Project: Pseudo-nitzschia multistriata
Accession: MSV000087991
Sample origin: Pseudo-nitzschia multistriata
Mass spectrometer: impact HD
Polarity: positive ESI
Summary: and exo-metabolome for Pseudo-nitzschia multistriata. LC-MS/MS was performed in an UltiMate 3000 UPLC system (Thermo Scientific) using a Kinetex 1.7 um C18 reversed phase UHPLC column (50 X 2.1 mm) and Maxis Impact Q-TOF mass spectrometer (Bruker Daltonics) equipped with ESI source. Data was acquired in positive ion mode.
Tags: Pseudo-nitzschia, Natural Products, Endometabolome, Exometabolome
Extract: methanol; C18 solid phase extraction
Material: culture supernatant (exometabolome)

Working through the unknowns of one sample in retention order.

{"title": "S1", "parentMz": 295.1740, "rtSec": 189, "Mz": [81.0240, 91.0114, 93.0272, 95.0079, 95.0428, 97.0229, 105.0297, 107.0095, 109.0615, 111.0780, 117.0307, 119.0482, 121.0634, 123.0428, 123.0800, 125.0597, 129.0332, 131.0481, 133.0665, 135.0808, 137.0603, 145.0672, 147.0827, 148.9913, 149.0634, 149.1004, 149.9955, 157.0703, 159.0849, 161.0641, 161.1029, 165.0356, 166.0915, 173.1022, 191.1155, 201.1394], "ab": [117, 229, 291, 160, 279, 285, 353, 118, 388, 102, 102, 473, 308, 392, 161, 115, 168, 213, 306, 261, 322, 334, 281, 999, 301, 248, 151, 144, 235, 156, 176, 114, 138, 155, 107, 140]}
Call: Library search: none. No confident formula. Fragments with one fitting formula: 137.0603 C8H9O2+, 135.0808 C9H11O+, 125.0597 C7H9O2+, 123.0800 C8H11O+.

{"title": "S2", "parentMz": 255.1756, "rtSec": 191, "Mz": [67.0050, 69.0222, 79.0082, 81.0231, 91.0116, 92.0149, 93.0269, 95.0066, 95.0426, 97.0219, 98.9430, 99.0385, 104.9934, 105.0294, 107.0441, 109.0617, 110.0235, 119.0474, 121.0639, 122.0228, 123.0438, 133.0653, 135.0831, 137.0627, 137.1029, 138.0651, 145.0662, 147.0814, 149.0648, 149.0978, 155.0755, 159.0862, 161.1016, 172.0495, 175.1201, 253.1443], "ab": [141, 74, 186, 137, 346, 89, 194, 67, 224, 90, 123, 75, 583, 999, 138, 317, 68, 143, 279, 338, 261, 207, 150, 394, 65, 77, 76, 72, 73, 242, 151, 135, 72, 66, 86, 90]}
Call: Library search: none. No confident formula.

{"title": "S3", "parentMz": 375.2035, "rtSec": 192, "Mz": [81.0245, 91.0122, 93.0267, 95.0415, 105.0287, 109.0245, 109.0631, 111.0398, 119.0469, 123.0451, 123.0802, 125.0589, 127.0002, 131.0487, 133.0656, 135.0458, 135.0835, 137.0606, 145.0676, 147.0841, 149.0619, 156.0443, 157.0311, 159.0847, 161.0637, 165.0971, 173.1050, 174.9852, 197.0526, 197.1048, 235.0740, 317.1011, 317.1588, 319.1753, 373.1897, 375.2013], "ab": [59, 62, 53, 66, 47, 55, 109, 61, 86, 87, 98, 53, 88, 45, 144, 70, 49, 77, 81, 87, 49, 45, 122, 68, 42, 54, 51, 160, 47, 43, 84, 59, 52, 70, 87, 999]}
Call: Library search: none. No confident formula. Fragments with one fitting formula: 131.0487 C9H7O+, 123.0802 C8H11O+.
